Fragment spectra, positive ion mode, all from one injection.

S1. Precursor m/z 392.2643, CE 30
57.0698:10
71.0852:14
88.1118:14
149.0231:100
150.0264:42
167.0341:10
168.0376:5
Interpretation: Small ions: 88.1118 C5H14N+, 71.0852 C5H11+, 57.0698 C4H9+. The spectrum may be mixed. RT 20.2 min.

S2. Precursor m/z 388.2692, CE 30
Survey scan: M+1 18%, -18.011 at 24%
88.1119:100 = C5H14N+
129.0553:10 = C6H9O3+
151.1275:10
217.2325:11
Interpretation: Ion formula probably C20H38NO6+. This scan alone may not settle the call. RT 20.2 min.

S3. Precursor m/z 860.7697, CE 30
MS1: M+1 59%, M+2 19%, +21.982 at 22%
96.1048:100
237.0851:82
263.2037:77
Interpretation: Ion formula C54H102NO6+; adduct and structure open. This scan alone may not settle the call. RT 20.2 min.

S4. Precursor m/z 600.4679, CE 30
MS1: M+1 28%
88.1119:22
89.0596:100 = C4H9O2+
133.0856:89 = C6H13O3+
177.1118:33 = C8H17O4+
333.3669:16
Interpretation: Ion formula probably C30H66NO10+. RT 20.1 min.

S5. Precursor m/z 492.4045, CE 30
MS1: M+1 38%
88.1121:7 = C5H14N+
102.1275:100 = C6H16N+
Interpretation: Ion formula probably C30H54NO4+. RT 20.2 min.

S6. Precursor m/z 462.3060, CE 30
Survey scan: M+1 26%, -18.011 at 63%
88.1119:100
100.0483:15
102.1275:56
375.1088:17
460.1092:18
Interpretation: Small ions: 102.1275 C6H16N+, 88.1119 C5H14N+. Formula candidates: C23H44NO8+ (score 0.36, explains 59%). RT 20.2 min.

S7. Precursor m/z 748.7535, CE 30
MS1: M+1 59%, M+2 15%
88.1119:100 = C5H14N+
Interpretation: Ion formula probably C49H98NO3+. This scan alone may not settle the call. RT 20.2 min.

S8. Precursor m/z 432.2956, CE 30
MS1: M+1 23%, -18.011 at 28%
71.9943:9
74.0963:10 = C4H12N+
88.1119:100 = C5H14N+
102.1279:17 = C6H16N+
119.0857:14 = C9H11+
159.0664:17
355.2863:11
Interpretation: Ion formula probably C22H42NO7+. RT 20.2 min.
Chance of each structure for C22H38O7 [M+NH4]+: 0.14 Ascorbyl palmitate, CCCCCCCCCCCCCCCC(=O)OCC(O)C1OC(=O)C(O)=C1O | 0.86 other

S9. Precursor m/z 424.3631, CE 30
60.9567:38
79.0010:45
88.1115:53
89.0598:84
102.1283:40
107.0709:46 = C4H11O3+
133.0861:100
239.1487:62 = C10H23O6+
Interpretation: Ion formula probably C22H50NO6+. RT 20.2 min.

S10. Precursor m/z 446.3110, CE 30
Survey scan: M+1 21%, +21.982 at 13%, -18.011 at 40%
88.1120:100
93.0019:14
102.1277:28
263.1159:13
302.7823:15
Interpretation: Small ions: 102.1277 C6H16N+, 88.1120 C5H14N+. Formula candidates: C23H44NO7+ (score 0.40, explains 58%). RT 20.2 min.

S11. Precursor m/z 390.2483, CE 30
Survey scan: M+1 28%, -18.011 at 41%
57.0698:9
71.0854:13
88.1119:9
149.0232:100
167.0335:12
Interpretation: Small ions: 88.1119 C5H14N+, 71.0854 C5H11+, 57.0698 C4H9+. RT 20.2 min.

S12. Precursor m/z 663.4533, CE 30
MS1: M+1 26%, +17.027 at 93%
81.0698:13 = C6H9+
83.0855:13 = C6H11+
85.1013:6 = C6H13+
95.0853:20 = C7H11+
96.0890:6
97.1010:18 = C7H13+
109.1008:22 = C8H13+
111.1167:10 = C8H15+
123.1170:9 = C9H15+
439.2022:21 = C26H32O4P+
495.2663:100 = C30H40O4P+
496.2756:6
551.3289:62 = C34H48O4P+
607.3889:20 = C38H56O4P+
Interpretation: Likely Tris(2,4-di-tert-butylphenyl)phosphate, CC(C)(C)c1ccc(OP(=O)(Oc2ccc(C(C)(C)C)cc2C(C)(C)C)Oc2ccc(C(C)(C)C)cc2C(C)(C)C)c(C(C)(C)C)c1 (C42H63O4P, [M+H]+). RT 20.1 min.
Chance of each structure for C42H63O4P [M+H]+: 0.74 Tris(2,4-di-tert-butylphenyl)phosphate, CC(C)(C)c1ccc(OP(=O)(Oc2ccc(C(C)(C)C)cc2C(C)(C)C)Oc2ccc(C(C)(C)C)cc2C(C)(C)C)c(C(C)(C)C)c1 | 0.04 tris(3,5-ditert-butylphenyl) phosphate, CC(C)(C)c1cc(OP(=O)(Oc2cc(C(C)(C)C)cc(C(C)(C)C)c2)Oc2cc(C(C)(C)C)cc(C(C)(C)C)c2)cc(C(C)(C)C)c1 | 0.22 other

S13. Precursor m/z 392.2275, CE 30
57.0698:9 = C4H9+
58.0732:4
71.0853:12 = C5H11+
88.1121:9
149.0231:100 = C8H5O3+
150.0266:41
167.0340:9 = C8H7O4+
168.0376:6
Interpretation: Ion formula probably C18H34NO8+. The call may need more than this one scan. The spectrum may be mixed. RT 20.1 min.

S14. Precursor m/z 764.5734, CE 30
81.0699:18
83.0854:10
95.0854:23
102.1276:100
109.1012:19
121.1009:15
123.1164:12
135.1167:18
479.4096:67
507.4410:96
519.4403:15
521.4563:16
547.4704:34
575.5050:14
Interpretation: Small ions: 135.1167 C10H15+, 123.1164 C9H15+, 121.1009 C9H13+, 109.1012 C8H13+, 102.1276 C6H16N+, 95.0854 C7H11+, 83.0854 C6H11+, 81.0699 C6H9+. The spectrum may be mixed. RT 20.2 min.

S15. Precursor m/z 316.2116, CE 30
75.8739:53
88.1123:100 = C5H14N+
102.0907:94 = C5H12NO+
114.8448:51
116.9719:54
316.2103:67 = precursor
Interpretation: Ion formula probably C16H30NO5+. This ion alone may not settle the call. RT 20.2 min.

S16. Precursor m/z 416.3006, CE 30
57.0803:19
88.1120:100 = C5H14N+
102.1279:31 = C6H16N+
119.0853:19 = C9H11+
291.3216:19
295.0780:23
Interpretation: Ion formula probably C22H42NO6+. This scan alone may not settle the call. The spectrum may be mixed. RT 20.1 min.

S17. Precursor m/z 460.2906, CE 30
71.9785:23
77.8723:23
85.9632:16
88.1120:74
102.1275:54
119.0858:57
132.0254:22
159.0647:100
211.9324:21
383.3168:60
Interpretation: Small ions: 159.0647 C7H11O4+, 119.0858 C9H11+, 102.1275 C6H16N+, 88.1120 C5H14N+. The spectrum may be mixed. RT 20.1 min.

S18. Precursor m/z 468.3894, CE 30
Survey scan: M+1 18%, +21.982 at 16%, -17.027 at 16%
59.9184:19
88.1120:55
89.0594:100
133.0862:95
139.0022:22
177.1131:41
283.1741:53 = C12H27O7+
353.8723:20
373.1363:22
Interpretation: Ion formula probably C24H54NO7+. RT 20.2 min.

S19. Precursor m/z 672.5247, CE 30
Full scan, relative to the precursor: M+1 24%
89.0596:69 = C4H9O2+
133.0856:100 = C6H13O3+
177.1129:24
277.3021:20
Interpretation: C34H74NO11+; most likely C34H70O11 as [M+NH4]+. No structure assigned. RT 20.1 min.
Chance of each structure for C34H70O11 [M+NH4]+: 0.35 CCCCCCCCCCCCCCOCCOCCOCCOCCOCCOCCOCCOCCOCCOCCO | 0.65 other

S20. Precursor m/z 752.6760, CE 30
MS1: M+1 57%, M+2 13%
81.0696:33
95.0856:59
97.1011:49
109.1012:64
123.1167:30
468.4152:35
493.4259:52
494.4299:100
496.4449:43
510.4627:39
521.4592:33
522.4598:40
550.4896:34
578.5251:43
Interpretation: Ion formula C46H90NO6+; adduct and structure open. RT 20.1 min.

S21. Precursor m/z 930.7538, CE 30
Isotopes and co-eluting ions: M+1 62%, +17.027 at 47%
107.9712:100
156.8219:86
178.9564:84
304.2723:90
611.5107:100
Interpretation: Ion formula C60H100NO6+; adduct and structure open. This scan alone may not settle the call. Much of the strong signal is not assigned to this ion. RT 20.1 min.

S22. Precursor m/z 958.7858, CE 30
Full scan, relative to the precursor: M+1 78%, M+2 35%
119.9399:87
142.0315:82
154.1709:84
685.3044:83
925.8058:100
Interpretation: Ion formula probably C62H104NO6+. This scan alone may not settle the call. Much of the strong signal is not assigned to this ion. RT 20.2 min.

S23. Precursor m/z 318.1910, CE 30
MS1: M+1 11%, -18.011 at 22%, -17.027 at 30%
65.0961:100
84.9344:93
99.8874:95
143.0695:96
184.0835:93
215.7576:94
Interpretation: Ion formula probably C15H28NO6+. This scan alone may not settle the call. Much of the strong signal is not assigned to this ion. RT 20.2 min.

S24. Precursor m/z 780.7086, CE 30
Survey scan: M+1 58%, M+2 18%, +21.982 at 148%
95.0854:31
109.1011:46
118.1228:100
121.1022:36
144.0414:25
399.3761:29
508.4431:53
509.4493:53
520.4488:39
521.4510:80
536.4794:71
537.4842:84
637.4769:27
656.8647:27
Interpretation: Ion formula probably C48H94NO6+. RT 20.2 min.

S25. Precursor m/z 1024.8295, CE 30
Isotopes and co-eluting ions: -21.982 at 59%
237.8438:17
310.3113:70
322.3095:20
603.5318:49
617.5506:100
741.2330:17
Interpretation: Ion formula probably C60H115NO9P+. RT 20.2 min.

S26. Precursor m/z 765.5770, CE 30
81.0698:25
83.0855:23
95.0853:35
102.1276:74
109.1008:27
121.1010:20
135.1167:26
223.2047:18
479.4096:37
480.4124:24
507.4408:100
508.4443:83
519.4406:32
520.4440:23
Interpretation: Small ions: 135.1167 C10H15+, 121.1010 C9H13+, 109.1008 C8H13+, 102.1276 C6H16N+, 95.0853 C7H11+, 83.0855 C6H11+, 81.0698 C6H9+. The spectrum may be mixed. RT 20.2 min.

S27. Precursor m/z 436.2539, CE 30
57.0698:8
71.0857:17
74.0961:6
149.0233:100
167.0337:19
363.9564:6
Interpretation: Small ions: 74.0961 C4H12N+, 71.0857 C5H11+, 57.0698 C4H9+. The spectrum may be mixed. RT 20.1 min.

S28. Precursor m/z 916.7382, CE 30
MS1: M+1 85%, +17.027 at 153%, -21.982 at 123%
109.1012:41 = C8H13+
117.0699:57 = C9H9+
119.0861:57 = C9H11+
129.0695:60 = C10H9+
201.1637:85 = C15H21+
313.2737:100 = C19H37O3+
546.9805:45
597.4853:85 = C39H65O4+
674.7668:45
688.7819:51
Interpretation: Ion formula probably C59H98NO6+. RT 20.2 min.

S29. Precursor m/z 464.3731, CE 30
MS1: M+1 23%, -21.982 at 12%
59.0602:8
74.0963:100 = C4H12N+
88.1118:27 = C5H14N+
102.1271:19 = C6H16N+
114.9792:8
153.8090:7
258.7856:8
424.9417:8
Interpretation: Ion formula probably C28H50NO4+. RT 20.2 min.

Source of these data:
Species: Caenorhabditis elegans
Instrument: Thermo Orbitrap ID-X Tribrid
Method: positive mode lipidomics, C18
Material: whole worms (day 1 adults)
Time: day 1 adult
Genotype: osm-8(dr170) mutant
Medium: NGM plates with OP50, 51 mM NaCl
Run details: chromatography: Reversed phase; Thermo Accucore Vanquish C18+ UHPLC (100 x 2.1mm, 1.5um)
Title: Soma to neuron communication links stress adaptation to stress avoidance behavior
